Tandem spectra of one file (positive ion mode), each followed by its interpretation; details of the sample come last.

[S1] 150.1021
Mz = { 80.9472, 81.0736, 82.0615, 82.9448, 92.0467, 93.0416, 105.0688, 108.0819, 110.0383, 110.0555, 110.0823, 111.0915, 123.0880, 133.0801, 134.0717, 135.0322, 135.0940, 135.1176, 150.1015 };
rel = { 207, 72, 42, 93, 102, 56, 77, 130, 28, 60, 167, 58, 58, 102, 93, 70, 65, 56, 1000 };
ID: The ion is C8H12N3+. This scan alone may not settle the call. Eluted at 10.0 min.

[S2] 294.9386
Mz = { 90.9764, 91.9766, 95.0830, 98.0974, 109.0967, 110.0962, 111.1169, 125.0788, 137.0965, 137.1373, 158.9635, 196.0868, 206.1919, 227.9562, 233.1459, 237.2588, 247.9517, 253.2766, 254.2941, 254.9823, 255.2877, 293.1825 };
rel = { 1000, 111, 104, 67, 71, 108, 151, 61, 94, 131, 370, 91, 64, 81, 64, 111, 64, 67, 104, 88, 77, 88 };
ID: Not annotated. Eluted at 10.0 min.

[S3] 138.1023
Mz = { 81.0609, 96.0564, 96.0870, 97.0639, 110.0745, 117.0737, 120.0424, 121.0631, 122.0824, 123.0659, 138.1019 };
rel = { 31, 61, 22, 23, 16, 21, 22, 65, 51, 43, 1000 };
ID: Likely formula C7H11N3 ([M+H]+, ion C7H12N3+). Eluted at 10.0 min.

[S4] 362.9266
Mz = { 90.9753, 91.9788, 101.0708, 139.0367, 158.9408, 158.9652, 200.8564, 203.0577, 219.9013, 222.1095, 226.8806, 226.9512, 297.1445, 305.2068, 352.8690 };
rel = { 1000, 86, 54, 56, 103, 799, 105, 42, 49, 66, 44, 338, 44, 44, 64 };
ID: Reads as salt cluster ion (C2H9O10SNa6+). Eluted at 10.0 min.

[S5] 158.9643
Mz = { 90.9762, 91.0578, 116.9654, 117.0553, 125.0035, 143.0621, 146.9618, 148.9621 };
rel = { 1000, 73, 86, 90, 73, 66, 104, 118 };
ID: Reads as inorganic or metal-containing ion. Eluted at 9.9 min.

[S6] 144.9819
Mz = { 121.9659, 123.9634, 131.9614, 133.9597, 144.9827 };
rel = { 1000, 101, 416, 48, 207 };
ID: Reads as inorganic or metal-containing ion. Eluted at 10.0 min.

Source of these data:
Acquired on: maXis
This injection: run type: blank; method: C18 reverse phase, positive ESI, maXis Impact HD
Dataset: HMP cultures full set
